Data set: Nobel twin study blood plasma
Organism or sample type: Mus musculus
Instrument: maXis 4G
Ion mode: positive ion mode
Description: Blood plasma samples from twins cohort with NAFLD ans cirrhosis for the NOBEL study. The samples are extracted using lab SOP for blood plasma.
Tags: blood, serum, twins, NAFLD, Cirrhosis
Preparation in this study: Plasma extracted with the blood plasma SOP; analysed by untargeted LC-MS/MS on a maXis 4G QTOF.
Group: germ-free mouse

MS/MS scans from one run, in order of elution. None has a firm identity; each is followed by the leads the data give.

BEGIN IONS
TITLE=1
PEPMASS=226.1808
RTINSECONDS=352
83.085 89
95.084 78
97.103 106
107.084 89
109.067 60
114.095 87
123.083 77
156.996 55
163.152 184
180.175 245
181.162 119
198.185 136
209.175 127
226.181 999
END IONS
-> Tentative composition C13H24NO2+.

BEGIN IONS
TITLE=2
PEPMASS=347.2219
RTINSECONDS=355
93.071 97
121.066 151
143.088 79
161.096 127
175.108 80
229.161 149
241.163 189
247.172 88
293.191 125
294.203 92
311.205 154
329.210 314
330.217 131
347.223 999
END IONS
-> Composition C21H31O4+; not identified further.

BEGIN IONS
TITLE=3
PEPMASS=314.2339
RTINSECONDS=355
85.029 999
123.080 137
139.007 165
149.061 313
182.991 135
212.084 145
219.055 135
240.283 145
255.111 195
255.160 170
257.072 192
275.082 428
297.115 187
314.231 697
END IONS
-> Low-mass fragments fit 85.029 C4H5O2+.

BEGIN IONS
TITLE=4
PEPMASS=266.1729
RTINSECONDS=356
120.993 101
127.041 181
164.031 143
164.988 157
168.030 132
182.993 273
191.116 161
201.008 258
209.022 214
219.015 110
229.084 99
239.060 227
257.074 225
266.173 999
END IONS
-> Composition C13H25NNaO3+; not identified further. This ion alone may not settle the call. Much of the strong signal is not assigned to this ion.

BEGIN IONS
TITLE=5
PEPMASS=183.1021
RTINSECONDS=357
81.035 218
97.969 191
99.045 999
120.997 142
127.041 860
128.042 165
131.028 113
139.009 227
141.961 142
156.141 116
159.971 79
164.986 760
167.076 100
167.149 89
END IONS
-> Tentative composition C10H15O3+. Possibly formed in the source. Much of the strong signal is not assigned to this ion.

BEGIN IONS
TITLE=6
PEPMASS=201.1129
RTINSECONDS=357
81.034 34
99.045 405 C5H7O2+ (loss of C5H10O2)
127.040 999 C6H7O3+ (loss of C4H10O)
128.041 32
183.102 143 C10H15O3+ (loss of H2O)
END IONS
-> Tentative composition C10H17O4+. This ion alone may not settle the call.

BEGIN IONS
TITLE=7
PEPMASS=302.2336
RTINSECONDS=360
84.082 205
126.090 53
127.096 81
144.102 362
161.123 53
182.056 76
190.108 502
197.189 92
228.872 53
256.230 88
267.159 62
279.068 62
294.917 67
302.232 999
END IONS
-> Losses from the precursor: CH2O2 to 256.230. Low-mass fragments fit 84.082 C5H10N+. Commonly read as 84.082 (lysine or pipecolate immonium), though other structures fit.

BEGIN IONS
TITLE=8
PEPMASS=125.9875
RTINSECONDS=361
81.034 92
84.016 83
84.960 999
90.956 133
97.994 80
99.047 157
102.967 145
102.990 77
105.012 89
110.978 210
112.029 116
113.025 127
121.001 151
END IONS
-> Reads as inorganic or metal-containing ion.

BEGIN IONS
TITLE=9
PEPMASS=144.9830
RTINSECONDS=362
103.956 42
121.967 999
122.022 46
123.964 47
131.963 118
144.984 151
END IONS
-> Likely chromium adduct ion: CrC2H7NO3+. A better scan would help confirm this.

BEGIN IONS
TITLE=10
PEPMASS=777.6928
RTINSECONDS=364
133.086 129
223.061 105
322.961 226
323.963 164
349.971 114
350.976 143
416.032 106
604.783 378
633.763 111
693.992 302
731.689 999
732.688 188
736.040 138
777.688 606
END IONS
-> Losses from the precursor: CH2O2 to 731.689.

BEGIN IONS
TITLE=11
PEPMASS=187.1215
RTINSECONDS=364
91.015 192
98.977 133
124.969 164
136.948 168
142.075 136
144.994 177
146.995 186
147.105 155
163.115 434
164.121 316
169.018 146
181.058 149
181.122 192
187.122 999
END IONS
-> Tentative composition C10H16N2Na+. This ion alone may not settle the call. Much of the strong signal is not assigned to this ion.

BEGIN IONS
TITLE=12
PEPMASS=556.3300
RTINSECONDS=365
125.002 216
133.086 394
211.147 368
244.184 225 C17H24O+•
269.898 234
345.213 246 C18H33O4S+
377.288 407 C24H41OS+ (loss of C5H9NO6)
379.297 251
395.290 355
502.292 683
503.304 342 C26H47O7S+ (loss of C3H3N)
504.306 285
520.312 999 C29H46NO5S+ (loss of 2 H2O)
522.306 225 C29H46O6S+•
END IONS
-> Tentative composition C29H50NO7S+. Class: Steroids and steroid derivatives.

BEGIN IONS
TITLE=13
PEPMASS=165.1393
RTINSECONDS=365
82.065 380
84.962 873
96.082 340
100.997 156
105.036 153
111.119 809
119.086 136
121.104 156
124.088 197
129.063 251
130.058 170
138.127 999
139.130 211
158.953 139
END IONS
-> Tentative composition C10H17N2+. A better scan would help confirm this. Much of the strong signal is not assigned to this ion.

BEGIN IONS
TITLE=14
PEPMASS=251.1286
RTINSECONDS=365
91.013 35
97.028 33
117.060 35
135.046 33
135.082 78 C9H11O+ (loss of C5H8O3)
139.040 33
153.051 92
154.060 33
193.130 36
208.106 31
209.118 999 C12H17O3+ (loss of C2H2O)
210.122 175
211.124 57
251.127 126 precursor
END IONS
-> Tentative composition C14H19O4+. A better scan would help confirm this.
Possible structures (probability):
  CCCCCc1oc(CCC(=O)O)c(C(=O)O)c1C as [M+H-H2O]+: 7%
  (7-methoxy-2,2-dimethyl-3,4-dihydrochromen-5-yl) acetate, COc1cc(OC(C)=O)c2c(c1)OC(C)(C)CC2 as [M+H]+: 5%
  Trichorin B, COc1ccc(C=C(C)C)c(OC(C)=O)c1OC as [M+H]+: 4%
  none of these: 84%

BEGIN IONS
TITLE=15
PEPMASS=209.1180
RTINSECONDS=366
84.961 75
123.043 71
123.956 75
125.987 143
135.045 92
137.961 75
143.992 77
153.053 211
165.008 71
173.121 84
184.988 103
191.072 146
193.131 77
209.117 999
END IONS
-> Composition C12H17O3+; not identified further. A better scan would help confirm this.
